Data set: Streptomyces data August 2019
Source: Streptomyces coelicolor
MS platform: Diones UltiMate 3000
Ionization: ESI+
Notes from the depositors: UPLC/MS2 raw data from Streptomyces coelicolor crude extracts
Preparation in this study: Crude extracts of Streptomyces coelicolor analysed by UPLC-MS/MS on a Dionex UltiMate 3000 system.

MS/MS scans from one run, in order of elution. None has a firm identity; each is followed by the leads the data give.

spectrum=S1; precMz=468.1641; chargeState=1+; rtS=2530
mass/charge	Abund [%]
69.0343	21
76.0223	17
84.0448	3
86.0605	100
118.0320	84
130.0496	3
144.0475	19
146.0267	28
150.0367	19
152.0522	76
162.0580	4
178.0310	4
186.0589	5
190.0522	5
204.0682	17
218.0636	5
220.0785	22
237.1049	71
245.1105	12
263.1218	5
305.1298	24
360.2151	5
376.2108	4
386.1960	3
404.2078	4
By mass alone: 86.0605 C4H8NO+, 69.0343 C4H5O+. Candidate ion formulas, none certain: C17H30N3O10S+ (score 0.10, explains 95%).

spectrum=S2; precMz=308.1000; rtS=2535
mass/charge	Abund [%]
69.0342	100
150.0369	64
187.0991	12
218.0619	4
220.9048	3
By mass alone: 69.0342 C4H5O+. Candidate ion formulas, none certain: C12H22NO4S2+ (score 0.11, explains 69%).

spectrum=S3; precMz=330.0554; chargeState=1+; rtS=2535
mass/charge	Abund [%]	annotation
129.9954	4
141.0112	35	C5H5N2OS+
144.0440	100	C9H6NO+ (piece *C(=O)c1c[nH]c2ccccc12)
169.0062	10	C6H5N2O2S+
187.0166	11
273.0313	26	C13H9N2O3S+
284.0478	4	C14H10N3O2S+
[M+H]+ of C15H11N3O4S, probably Indolokine A3, O=C(O)CNC(=O)c1csc(C(=O)c2c[nH]c3ccccc23)n1. Estimated probability 0.78.
Possible structures for C15H11N3O4S [M+H]+ (probability): Indolokine A3, O=C(O)CNC(=O)c1csc(C(=O)c2c[nH]c3ccccc23)n1: 0.78 | none of these: 0.22

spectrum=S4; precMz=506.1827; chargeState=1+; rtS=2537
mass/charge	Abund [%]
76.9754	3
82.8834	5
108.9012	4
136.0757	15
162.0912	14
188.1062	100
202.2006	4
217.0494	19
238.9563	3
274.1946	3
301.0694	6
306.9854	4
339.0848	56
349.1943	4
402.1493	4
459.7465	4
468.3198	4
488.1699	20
Mass differences fit H2O to 488.1699. Candidate ion formulas, none certain: C28H28NO8+ (score 0.60, explains 70%); C23H33NNaO8S+ (score 0.39, explains 73%). Top candidate: [M+H]+ of C28H27NO8. Assuming C28H28NO8+: main product ions: 488.1699 C28H26NO7+, 339.0848 C19H15O6+, 301.0694 C16H13O6+, 217.0494 C12H9O4+, 188.1062 C12H14NO+, 162.0912 C10H12NO+, 136.0757 C8H10NO+.

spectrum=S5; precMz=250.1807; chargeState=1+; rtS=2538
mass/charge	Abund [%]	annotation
55.9352	2
84.0451	4	C4H6NO+
85.0657	3
97.0469	3
103.9440	3
110.0603	14	C6H8NO+
153.1267	4	C10H17O+
182.8093	3
203.9381	5
222.1849	17	C14H24NO+
226.9532	14
232.1692	20	C15H22NO+
250.1791	100	C15H24NO2+ precursor
Ion C15H24NO2+, likely [M+H]+ of C15H23NO2; structure open. Estimated probability 0.72.

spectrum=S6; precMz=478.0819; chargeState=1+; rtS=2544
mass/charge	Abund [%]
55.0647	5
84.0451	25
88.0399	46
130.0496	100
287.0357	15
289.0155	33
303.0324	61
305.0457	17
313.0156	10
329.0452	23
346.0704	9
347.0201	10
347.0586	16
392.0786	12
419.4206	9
By mass alone: 130.0496 C5H8NO3+, 88.0399 C3H6NO2+, 84.0451 C4H6NO+. Often a marker: 84.0451 (glutamate or glutamine fragment); isomers are possible. Candidate ion formulas, none certain: C21H20NO10S+ (score 0.23, explains 92%).

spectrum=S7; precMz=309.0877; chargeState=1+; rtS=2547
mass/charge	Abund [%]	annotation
118.0651	33	C8H8N+
164.0336	21	C8H6NO3+
192.0285	100	C9H6NO4+
210.0388	8
281.0911	7	C16H13N2O3+
291.0755	14	C17H11N2O3+
309.0858	78	C17H13N2O4+ precursor
Ion C17H13N2O4+, likely [M+H]+ of C17H12N2O4; structure open. Estimated probability 0.74.

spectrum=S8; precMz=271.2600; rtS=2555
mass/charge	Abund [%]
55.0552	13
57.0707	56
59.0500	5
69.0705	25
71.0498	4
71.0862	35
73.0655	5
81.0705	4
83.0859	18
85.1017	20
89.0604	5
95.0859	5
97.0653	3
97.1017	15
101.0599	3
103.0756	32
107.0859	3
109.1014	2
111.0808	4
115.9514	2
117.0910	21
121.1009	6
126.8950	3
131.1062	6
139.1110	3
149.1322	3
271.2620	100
By mass alone: 71.0862 C5H11+, 71.0498 C4H7O+, 69.0705 C5H9+, 59.0500 C3H7O+, 57.0707 C4H9+.
